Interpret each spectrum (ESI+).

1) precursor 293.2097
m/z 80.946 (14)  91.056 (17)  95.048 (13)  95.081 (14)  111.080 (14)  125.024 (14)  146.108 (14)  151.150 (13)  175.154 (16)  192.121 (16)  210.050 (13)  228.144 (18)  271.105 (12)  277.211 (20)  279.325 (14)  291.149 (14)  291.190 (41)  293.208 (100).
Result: No confident formula. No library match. RT = 189 s

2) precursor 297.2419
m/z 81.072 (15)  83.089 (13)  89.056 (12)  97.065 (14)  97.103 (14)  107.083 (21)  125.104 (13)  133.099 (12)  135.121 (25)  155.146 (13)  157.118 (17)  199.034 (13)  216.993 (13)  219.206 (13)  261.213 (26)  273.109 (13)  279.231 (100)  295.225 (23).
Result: The ion is C18H33O3+. Some main peaks are unassigned, so the spectrum may be mixed. RT = 188 s

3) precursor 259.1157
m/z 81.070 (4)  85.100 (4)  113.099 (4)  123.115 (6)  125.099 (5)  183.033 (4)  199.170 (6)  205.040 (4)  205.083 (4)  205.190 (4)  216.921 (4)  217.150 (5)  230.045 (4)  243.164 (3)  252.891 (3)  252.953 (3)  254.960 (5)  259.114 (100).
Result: Losses from the precursor: 3 H2O to 205.083. Small ions: 81.070 C6H9+. No confident formula. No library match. RT = 188 s

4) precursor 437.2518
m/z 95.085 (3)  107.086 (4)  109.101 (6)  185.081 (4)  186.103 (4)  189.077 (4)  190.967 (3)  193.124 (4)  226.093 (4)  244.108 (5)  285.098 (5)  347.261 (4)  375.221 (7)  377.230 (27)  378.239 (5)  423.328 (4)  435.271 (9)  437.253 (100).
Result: Losses from the precursor: C2H4O2 to 377.230. Small ions: 109.101 C8H13+, 107.086 C8H11+, 95.085 C7H11+. No confident formula. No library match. RT = 199 s

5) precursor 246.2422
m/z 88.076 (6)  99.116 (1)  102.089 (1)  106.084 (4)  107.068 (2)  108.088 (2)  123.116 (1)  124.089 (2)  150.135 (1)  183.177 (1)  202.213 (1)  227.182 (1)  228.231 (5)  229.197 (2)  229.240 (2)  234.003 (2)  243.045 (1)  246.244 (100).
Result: The ion is C14H32NO2+. RT = 193 s

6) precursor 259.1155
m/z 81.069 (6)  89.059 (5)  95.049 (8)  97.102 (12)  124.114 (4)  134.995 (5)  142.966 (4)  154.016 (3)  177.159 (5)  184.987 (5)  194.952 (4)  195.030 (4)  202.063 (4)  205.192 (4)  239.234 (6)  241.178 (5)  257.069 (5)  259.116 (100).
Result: Small ions: 97.102 C7H13+, 89.059 C4H9O2+. No confident formula. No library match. RT = 192 s

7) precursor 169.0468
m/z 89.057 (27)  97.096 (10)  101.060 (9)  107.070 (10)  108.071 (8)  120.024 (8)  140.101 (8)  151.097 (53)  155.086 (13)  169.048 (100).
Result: No confident formula. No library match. RT = 200 s

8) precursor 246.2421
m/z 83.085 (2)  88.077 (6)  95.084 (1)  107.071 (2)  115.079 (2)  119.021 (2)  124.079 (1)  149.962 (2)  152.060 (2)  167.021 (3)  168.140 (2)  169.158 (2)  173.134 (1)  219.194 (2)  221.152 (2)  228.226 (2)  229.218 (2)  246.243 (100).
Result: Tentative composition C14H32NO2+. RT = 195 s

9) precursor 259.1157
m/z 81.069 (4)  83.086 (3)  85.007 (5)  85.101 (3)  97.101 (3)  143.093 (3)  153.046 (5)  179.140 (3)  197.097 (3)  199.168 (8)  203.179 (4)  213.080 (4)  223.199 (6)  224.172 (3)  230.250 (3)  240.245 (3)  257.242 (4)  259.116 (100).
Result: Small ions: 97.101 C7H13+, 85.101 C6H13+, 83.086 C6H11+. No confident formula. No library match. RT = 194 s

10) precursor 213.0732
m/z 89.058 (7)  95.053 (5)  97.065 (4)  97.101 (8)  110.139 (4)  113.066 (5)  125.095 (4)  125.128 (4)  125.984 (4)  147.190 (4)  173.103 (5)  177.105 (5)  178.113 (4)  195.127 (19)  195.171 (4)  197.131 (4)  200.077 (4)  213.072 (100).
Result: No confident formula. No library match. RT = 201 s

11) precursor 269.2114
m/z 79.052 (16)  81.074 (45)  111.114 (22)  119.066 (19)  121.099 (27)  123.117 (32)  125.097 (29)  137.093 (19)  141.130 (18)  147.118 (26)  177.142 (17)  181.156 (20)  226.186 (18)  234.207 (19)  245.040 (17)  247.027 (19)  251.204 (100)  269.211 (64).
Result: Tentative composition C16H29O3+. Some main peaks are unassigned, so the spectrum may be mixed. RT = 200 s

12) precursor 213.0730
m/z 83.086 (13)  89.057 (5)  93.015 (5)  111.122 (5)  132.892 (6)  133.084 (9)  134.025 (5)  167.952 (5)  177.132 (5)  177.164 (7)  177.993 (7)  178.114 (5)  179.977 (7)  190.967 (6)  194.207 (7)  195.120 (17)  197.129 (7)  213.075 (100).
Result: Small ions: 83.086 C6H11+. No confident formula. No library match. RT = 200 s

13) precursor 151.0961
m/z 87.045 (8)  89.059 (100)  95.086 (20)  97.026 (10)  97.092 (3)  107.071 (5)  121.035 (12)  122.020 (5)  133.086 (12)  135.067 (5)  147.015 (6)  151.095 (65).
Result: Likely Triethylene glycol, OCCOCCOCCO (C6H14O4, [M+H]+). Class: Organooxygen compounds. This scan alone may not settle the call. RT = 189 s.
Chance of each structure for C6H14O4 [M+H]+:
  Triethylene glycol, OCCOCCOCCO, p=0.77
  something else, p=0.23
Annotated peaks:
  m/z 151.095 precursor
  m/z 133.086 C6H13O3+ (loss of H2O)
  m/z 107.071 C4H11O3+ (loss of C2H4O)
  m/z 89.059 C4H9O2+ (*CCOCCO)

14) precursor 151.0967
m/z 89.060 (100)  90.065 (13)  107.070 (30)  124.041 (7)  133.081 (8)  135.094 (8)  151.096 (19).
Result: Tentatively Triethylene glycol, OCCOCCOCCO or a related isomer (C6H14O4, [M+H]+). Class: Organooxygen compounds. RT = 187 s.
Chance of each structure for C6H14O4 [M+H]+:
  Triethylene glycol, OCCOCCOCCO, p=0.47
  something else, p=0.53
Annotated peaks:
  m/z 151.096 precursor
  m/z 107.070 C4H11O3+ (loss of C2H4O)
  m/z 89.060 C4H9O2+ (loss of C2H6O2)

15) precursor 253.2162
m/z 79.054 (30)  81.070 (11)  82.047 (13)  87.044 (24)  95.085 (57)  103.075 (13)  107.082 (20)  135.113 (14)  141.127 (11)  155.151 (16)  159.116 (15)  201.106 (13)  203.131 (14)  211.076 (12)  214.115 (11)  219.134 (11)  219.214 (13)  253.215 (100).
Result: Ion C16H29O2+, likely [M+H]+ of C16H28O2; structure open. RT = 190 s

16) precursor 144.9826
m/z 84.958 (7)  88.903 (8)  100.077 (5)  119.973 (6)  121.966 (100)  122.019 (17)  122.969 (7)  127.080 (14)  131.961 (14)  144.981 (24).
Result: Reads as inorganic or metal-containing ion. RT = 201 s

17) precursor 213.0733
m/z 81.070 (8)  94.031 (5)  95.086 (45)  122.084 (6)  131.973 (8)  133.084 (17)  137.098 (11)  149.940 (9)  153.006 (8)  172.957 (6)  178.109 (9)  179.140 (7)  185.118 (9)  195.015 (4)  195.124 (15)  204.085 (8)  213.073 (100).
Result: Small ions: 81.070 C6H9+. No confident formula. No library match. RT = 194 s

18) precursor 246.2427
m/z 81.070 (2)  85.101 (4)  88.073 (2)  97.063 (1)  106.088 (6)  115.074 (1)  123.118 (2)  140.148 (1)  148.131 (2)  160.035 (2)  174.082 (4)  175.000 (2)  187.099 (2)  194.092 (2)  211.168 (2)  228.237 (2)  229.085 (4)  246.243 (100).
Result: Tentative composition C14H32NO2+. RT = 194 s

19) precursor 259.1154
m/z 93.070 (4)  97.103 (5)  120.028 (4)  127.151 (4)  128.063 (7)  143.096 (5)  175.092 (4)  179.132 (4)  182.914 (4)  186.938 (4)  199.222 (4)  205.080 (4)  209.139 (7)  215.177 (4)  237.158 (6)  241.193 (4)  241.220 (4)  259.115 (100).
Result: Small ions: 93.070 C7H9+. No confident formula. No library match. RT = 202 s

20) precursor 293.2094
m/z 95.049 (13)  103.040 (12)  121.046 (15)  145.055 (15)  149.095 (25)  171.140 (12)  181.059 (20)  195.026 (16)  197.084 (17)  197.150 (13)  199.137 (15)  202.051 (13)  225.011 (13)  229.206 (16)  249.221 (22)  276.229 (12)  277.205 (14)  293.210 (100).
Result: Tentative composition C18H29O3+. This scan alone may not settle the call. Some main peaks are unassigned, so the spectrum may be mixed. RT = 190 s

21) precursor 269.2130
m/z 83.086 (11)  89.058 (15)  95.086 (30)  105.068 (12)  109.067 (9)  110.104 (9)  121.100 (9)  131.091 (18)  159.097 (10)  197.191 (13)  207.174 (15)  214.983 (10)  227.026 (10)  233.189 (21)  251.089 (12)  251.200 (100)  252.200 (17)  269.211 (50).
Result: Tentative composition C16H29O3+. This scan alone may not settle the call. RT = 198 s.
Annotated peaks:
  m/z 269.211 precursor
  m/z 251.200 C16H27O2+ (loss of H2O)
  m/z 233.189 C16H25O+ (loss of 2 H2O)
  m/z 207.174 C14H23O+ (loss of C2H6O2)
  m/z 95.086 C7H11+
  m/z 83.086 C6H11+

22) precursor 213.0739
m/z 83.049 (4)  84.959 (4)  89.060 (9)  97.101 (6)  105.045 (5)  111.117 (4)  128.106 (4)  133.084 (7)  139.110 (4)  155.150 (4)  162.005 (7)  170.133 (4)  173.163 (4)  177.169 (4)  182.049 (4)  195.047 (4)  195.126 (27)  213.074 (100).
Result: Small ions: 89.060 C4H9O2+. No confident formula. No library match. RT = 201 s

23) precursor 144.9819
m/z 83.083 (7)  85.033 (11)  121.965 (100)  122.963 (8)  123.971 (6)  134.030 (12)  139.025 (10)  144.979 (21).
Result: Tentative composition C5H2N2NaS+. This scan alone may not settle the call. Some main peaks are unassigned, so the spectrum may be mixed. RT = 197 s

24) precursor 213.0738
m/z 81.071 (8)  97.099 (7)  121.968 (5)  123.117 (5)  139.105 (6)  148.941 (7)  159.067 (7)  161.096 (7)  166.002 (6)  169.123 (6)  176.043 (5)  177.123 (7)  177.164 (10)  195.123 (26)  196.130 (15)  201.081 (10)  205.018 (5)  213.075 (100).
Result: No confident formula. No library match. RT = 192 s

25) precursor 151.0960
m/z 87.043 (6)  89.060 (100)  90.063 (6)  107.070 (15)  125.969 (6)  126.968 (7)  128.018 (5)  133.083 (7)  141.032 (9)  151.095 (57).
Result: Tentatively Triethylene glycol, OCCOCCOCCO or a related isomer (C6H14O4, [M+H]+). Class: Organooxygen compounds. RT = 188 s.
Chance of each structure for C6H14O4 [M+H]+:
  Triethylene glycol, OCCOCCOCCO, p=0.47
  something else, p=0.53
Annotated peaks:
  m/z 151.095 precursor
  m/z 107.070 C4H11O3+ (loss of C2H4O)
  m/z 89.060 C4H9O2+ (loss of C2H6O2)
  m/z 87.043 C4H7O2+ (loss of C2H8O2)

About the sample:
Acquired on: maXis
Run type: blank
Data set: AMG 500 09202016
